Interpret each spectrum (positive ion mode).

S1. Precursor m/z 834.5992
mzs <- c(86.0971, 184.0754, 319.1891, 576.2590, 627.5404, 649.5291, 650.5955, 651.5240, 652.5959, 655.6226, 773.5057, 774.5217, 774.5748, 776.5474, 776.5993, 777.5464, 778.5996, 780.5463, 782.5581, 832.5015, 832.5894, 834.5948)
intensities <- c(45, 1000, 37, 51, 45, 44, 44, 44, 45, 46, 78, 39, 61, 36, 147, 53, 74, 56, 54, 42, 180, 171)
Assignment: C48H85NO8P+; most likely C48H84NO8P as [M+H]+. No structure assigned. RT 484 s.
Assigned peaks: 86.0971 = C5H12N+ | 774.5748 = C46H81NO6P+ (C2H4O2 lost) | 777.5464 = C45H78O8P+ (C3H7N lost) | 834.5948 = C48H85NO8P+ precursor

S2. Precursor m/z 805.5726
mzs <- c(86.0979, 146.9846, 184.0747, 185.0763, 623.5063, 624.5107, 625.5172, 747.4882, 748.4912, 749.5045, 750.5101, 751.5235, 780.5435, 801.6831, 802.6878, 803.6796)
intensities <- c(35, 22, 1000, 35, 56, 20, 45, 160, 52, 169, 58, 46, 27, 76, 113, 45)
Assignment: Composition C42H82N2O10P+; not identified further. Class: Glycerophospholipids. RT 499 s.
Assigned peaks: 747.4882 = C38H72N2O10P+ (C4H10 lost) | 749.5045 = C38H74N2O10P+ (C4H8 lost) | 751.5235 = C38H76N2O10P+ (C4H6 lost)

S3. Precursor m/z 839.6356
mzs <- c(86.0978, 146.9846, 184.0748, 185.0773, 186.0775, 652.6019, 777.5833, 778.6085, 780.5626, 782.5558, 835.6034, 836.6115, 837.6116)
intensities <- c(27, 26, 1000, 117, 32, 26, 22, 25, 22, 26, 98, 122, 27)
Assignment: C47H88N2O8P+; most likely C47H84NO8P as [M+NH4]+. No structure assigned. Class: Glycerophospholipids. RT 520 s.

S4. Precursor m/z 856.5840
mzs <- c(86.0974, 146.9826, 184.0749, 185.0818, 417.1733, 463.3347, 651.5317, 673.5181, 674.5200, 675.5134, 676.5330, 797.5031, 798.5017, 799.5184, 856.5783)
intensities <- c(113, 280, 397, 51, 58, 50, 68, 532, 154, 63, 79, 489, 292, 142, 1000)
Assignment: C48H84NNaO8P+; most likely C48H84NO8P as [M+Na]+. No structure assigned. RT 524 s.
Assigned peaks: 86.0974 = C5H12N+ | 185.0818 = C9H13O4+ | 797.5031 = C45H75NaO8P+ (C3H9N lost) | 798.5017 = C44H74NNaO8P+ (C4H10 lost) | 799.5184 = C45H77NaO8P+ (C3H7N lost) | 856.5783 = C48H84NNaO8P+ precursor

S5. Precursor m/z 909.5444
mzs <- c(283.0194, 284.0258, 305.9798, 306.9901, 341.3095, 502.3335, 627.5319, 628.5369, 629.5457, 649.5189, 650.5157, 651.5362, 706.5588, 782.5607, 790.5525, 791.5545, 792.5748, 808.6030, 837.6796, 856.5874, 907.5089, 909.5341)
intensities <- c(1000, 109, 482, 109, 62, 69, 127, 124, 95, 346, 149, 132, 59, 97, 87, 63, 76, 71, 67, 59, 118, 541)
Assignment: Likely the lipid PI 38:4 (C47H83O13P, [M+Na]+). RT 535 s.

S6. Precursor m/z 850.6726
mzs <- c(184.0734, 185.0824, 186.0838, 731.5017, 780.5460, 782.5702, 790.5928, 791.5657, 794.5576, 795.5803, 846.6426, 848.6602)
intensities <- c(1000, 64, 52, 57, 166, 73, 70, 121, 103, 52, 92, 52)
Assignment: Tentative composition C50H93NO7P+. RT 548 s.
Assigned peaks: 185.0824 = C9H13O4+

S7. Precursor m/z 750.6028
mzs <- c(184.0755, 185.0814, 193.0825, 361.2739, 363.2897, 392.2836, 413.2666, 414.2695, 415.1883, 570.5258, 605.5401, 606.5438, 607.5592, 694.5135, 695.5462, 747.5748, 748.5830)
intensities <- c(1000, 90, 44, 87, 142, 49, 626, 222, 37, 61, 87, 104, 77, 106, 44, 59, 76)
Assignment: Tentative composition C41H85NO8P+. RT 553 s.
Assigned peaks: 361.2739 = C23H37O3+ | 363.2897 = C23H39O3+ | 413.2666 = C19H42O7P+ | 570.5258 = C38H68NO2+ (C3H17O6P lost)

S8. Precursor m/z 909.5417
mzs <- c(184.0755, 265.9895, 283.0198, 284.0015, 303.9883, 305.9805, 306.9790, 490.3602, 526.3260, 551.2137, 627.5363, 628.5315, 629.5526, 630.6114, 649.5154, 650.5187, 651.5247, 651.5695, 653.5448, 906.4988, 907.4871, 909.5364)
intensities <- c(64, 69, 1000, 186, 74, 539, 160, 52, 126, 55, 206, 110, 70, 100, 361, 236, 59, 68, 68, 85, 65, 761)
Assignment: Tentatively the lipid PI 38:4 (C47H83O13P, [M+Na]+). RT 566 s.

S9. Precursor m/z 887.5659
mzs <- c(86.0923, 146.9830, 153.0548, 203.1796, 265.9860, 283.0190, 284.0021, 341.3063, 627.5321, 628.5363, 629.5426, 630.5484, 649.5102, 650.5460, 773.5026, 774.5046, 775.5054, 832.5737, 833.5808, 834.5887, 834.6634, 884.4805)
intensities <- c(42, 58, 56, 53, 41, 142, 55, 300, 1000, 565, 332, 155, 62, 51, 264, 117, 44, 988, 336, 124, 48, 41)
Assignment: Likely the lipid PI 38:4 (C47H83O13P, [M+H]+). RT 568 s.
Assigned peaks: 146.9830 = C4H4O4P+ | 153.0548 = C8H9O3+ | 203.1796 = C15H23+ | 283.0190 = C8H12O9P+ | 341.3063 = C21H41O3+

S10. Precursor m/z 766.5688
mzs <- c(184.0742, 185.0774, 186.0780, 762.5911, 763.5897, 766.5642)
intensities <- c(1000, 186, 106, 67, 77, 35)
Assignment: C40H81NO10P+; most likely C40H80NO10P as [M+H]+. No structure assigned. Class: Glycerophospholipids. RT 597 s.

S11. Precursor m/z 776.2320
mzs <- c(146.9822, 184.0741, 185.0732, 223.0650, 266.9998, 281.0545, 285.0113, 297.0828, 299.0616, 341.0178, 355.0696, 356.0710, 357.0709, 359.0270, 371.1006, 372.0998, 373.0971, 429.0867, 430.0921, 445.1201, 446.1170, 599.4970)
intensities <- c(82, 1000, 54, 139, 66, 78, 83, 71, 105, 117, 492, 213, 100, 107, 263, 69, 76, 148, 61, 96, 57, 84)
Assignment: Reads as siloxane background ion. RT 598 s.

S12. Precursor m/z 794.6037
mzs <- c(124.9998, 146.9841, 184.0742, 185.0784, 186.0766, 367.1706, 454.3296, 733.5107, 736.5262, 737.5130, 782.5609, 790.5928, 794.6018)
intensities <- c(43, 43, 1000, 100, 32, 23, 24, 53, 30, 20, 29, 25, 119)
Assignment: C46H85NO7P+; most likely C46H84NO7P as [M+H]+. No structure assigned. Class: Glycerophospholipids. RT 604 s.
Assigned peaks: 124.9998 = C2H6O4P+ | 146.9841 = C4H4O4P+ | 794.6018 = C46H85NO7P+ precursor

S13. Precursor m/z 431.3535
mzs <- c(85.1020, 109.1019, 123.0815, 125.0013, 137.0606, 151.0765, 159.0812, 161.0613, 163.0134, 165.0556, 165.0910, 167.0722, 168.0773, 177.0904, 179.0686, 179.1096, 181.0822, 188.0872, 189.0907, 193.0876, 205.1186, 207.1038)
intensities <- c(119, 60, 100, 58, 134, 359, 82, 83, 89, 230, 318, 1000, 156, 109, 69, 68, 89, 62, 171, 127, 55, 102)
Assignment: Tentative composition C28H47O3+. RT 605 s.
Chance of each structure for C28H46O3 [M+H]+: 0.11 CC1=C(C)C2=C(CCC(C)(CCCC(C)CCCC(C)CCCC(C)C)O2)C(=O)C1=O | 0.06 CC(=CCC1=C(O)C(C)=C(C)C(=O)C1=O)CCCC(C)CCCC(C)CCCC(C)C | 0.05 Cc1c(O)cc2c(c1C)OC(C)(CCCC(C)CCCC(C)CCCC(C)C)CC2=O | 0.03 Cc1c(O)cc2c(c1C=O)OC(C)(CCCC(C)CCCC(C)CCCC(C)C)CC2 | 0.75 other
Assigned peaks: 85.1020 = C6H13+ | 109.1019 = C8H13+ | 123.0815 = C8H11O+ | 137.0606 = C8H9O2+ | 151.0765 = C9H11O2+ | 159.0812 = C11H11O+ | 161.0613 = C10H9O2+ | 165.0556 = C9H9O3+ | 165.0910 = C10H13O2+ | 177.0904 = C11H13O2+ | 179.0686 = C10H11O3+ | 189.0907 = C12H13O2+ | 193.0876 = C11H13O3+ | 207.1038 = C12H15O3+

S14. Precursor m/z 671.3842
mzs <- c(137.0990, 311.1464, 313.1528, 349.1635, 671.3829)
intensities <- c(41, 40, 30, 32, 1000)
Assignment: Tentative composition C36H56NaO10+. A better scan would help confirm this. RT 614 s.

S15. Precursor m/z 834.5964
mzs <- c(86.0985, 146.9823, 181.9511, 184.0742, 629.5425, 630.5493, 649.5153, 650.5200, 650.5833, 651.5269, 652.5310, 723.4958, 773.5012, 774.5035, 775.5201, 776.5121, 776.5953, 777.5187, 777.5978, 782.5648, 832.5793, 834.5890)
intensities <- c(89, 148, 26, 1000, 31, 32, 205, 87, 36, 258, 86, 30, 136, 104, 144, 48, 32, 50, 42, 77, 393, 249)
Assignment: Tentatively the lipid PC 40:6 (C48H84NO8P, [M+H]+). RT 621 s.
Assigned peaks: 146.9823 = C4H4O4P+ | 775.5201 = C45H76O8P+ (C3H9N lost) | 782.5648 = C44H81NO8P+ (C4H4 lost)

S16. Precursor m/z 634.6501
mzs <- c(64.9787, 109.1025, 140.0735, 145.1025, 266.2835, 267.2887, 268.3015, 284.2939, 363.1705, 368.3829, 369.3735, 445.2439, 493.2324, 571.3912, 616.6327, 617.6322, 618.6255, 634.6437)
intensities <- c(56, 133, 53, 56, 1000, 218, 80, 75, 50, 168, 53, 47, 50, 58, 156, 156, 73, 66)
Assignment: C42H84NO2+; most likely C42H83NO2 as [M+H]+. No structure assigned. RT 632 s.
Chance of each structure for C42H83NO2 [M+H]+: 0.30 N-[(E,2S,3R)-3-hydroxyoctadec-4-en-2-yl]tetracosanamide, CCCCCCCCCCCCCC=CC(O)C(C)NC(=O)CCCCCCCCCCCCCCCCCCCCCCC | 0.04 CCCCCCCCCCCCCC=CCC(CO)NC(=O)CCCCCCCCCCCCCCCCCCCCCCC (in silico) | 0.66 other
Assigned peaks: 109.1025 = C8H13+ | 145.1025 = C11H13+ | 266.2835 = C18H36N+ | 268.3015 = C18H38N+ | 284.2939 = C18H38NO+ | 369.3735 = C24H49O2+ | 616.6327 = C42H82NO+ (H2O lost) | 634.6437 = C42H84NO2+ precursor

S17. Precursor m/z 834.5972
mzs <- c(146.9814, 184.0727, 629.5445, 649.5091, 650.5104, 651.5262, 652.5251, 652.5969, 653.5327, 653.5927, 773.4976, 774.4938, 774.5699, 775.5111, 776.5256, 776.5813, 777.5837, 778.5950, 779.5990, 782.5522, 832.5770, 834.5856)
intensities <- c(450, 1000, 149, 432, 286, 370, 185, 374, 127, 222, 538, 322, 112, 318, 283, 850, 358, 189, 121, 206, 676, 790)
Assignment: Tentatively the lipid PC 40:6 (C48H84NO8P, [M+H]+). A better scan would help confirm this. RT 726 s.
Assigned peaks: 774.5699 = C46H81NO6P+ (C2H4O2 lost) | 776.5256 = C44H75NO8P+ (C4H10 lost) | 779.5990 = C46H84O7P+ (C2HNO lost) | 782.5522 = C47H77NO6P+ (CH8O2 lost)

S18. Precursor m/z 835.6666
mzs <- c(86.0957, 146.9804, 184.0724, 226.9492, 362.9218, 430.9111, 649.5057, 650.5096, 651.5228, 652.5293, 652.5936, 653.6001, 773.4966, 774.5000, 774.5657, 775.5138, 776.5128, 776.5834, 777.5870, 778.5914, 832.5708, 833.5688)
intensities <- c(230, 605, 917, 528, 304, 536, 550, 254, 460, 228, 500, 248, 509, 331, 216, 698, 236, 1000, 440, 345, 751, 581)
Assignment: Tentative composition C47H93N2NaO6P+. RT 728 s.

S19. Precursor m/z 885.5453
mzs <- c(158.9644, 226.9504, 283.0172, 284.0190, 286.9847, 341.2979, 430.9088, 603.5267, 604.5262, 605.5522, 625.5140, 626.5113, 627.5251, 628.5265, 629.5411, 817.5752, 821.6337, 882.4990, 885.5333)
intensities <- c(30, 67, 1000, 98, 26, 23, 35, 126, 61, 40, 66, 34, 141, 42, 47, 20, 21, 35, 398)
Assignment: Likely the lipid PI 36:2 (C45H83O13P, [M+Na]+). RT 728 s.

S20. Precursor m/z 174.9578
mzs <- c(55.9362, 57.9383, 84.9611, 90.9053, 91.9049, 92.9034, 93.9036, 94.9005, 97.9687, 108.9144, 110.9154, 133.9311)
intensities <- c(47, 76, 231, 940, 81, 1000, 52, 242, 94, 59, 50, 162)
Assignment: Reads as inorganic or metal-containing ion. RT 734 s.

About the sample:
MS platform: maXis
Run type: blank
Study: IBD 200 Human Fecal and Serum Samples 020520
